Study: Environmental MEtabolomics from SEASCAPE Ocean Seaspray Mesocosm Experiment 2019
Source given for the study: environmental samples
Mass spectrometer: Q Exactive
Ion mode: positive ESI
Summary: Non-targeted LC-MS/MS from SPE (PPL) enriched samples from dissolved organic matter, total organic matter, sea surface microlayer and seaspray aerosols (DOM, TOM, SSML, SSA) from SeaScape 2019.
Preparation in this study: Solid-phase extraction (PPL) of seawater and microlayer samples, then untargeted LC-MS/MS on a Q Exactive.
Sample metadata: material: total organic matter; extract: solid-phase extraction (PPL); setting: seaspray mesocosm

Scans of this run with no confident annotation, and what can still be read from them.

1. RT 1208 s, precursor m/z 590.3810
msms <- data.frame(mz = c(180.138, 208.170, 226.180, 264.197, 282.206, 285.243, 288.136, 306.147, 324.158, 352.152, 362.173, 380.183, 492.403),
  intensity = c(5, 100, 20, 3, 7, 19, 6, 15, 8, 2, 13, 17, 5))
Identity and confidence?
Candidate ion formulas, none certain: C30H57NO8P+, score 0.39.

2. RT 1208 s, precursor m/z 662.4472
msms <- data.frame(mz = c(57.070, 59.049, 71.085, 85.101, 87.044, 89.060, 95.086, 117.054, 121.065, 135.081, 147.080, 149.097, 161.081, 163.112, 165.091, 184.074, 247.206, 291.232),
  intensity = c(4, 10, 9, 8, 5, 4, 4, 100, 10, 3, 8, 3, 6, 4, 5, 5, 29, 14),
  ann = c("C4H9+", "C3H7O+", "C5H11+", "C6H13+", "C4H7O2+", "C4H9O2+", "C7H11+", "C5H9O3+", "C8H9O+", NA, "C10H11O+", NA, "C7H13O4+", "C11H15O+", "C10H13O2+", NA, "C17H27O+", "C19H31O2+"))
Which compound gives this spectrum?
[M+NH4]+ of C34H60O11; a weak lead is CCCCCCCCCc1ccc(OCCOCCOCCOCCOCCOCCOCCOCCOCC(=O)OC)cc1 or something close to it. Estimated probability 0.53.
Possible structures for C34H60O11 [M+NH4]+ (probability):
CCCCCCCCCc1ccc(OCCOCCOCCOCCOCCOCCOCCOCCOCC(=O)OC)cc1, p=0.40
CCCCCCCCCc1ccc(OCCOCCOCCOCCOCCOCCOCCOCCOCCC(=O)O)cc1, p=0.05
CCC(C)(C)CC(C)(C)c1ccc(OCCOCCOCCOCCOCCOCCOCCOCCOCC(=O)OC)cc1 (in silico), p=0.03
something else, p=0.52

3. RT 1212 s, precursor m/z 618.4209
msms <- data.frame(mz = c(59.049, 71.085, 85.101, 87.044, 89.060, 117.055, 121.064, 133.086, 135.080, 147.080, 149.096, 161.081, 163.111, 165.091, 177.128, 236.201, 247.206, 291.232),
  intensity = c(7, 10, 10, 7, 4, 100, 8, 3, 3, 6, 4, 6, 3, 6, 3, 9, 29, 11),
  ann = c("C3H7O+", "C5H11+", "C6H13+", "C4H7O2+", NA, "C5H9O3+", "C8H9O+", NA, NA, "C10H11O+", "C10H13O+", "C7H13O4+", NA, "C10H13O2+", NA, "C15H26NO+", "C17H27O+", "C19H31O2+"))
Annotation?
[M+NH4]+ of C32H56O10; a weak lead is CCCCCCCCCc1ccc(OCCOCCOCCOCCOCCOCCOCCOCC(=O)OC)cc1 or something close to it. Estimated probability 0.53.
Possible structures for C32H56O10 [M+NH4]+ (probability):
CCCCCCCCCc1ccc(OCCOCCOCCOCCOCCOCCOCCOCC(=O)OC)cc1, p=0.35
CCCCCCCCCc1ccc(OCCOCCOCCOCCOCCOCCOCCOCCC(=O)O)cc1, p=0.07
something else, p=0.58
